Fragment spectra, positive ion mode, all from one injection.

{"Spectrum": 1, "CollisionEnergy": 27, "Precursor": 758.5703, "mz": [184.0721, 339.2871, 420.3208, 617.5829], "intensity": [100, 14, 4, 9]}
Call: Likely formula C42H80NO8P ([M+H]+, ion C42H81NO8P+). Likely class: Glycerophospholipids. The spectrum may be mixed. Elutes at 13.3 min.
Peak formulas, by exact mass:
- 617.5829: C41H77O3+
- 420.3208: C22H47NO4P+
- 339.2871: C21H39O3+
- 184.0721: C5H15NO4P+

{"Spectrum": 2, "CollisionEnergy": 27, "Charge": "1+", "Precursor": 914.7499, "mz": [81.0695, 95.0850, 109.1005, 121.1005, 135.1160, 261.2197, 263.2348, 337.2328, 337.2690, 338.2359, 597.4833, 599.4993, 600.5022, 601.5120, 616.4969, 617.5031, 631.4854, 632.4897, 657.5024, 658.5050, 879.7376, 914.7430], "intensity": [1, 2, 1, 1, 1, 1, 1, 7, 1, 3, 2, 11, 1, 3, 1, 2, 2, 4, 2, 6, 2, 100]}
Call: Tentative composition C55H102NaO8+. Elutes at 13.3 min.

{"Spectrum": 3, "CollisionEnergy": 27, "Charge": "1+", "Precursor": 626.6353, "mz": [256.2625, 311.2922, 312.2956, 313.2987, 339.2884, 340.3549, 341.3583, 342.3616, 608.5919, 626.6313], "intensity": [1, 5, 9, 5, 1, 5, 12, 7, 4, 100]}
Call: Tentative composition C40H82NO3+. The selected precursor is its M+2 isotope peak. Elutes at 13.2 min.

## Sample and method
Sample origin: Helicoverpa armigera
MS platform: Thermo Fusion Tribrid Orbitrap
Study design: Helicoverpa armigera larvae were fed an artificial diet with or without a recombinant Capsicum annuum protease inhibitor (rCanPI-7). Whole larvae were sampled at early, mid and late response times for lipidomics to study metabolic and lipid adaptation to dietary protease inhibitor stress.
Run details: treatment: artificial diet (control); material: whole larvae; time: late response (48 h); medium: artificial diet; method: positive mode
Title: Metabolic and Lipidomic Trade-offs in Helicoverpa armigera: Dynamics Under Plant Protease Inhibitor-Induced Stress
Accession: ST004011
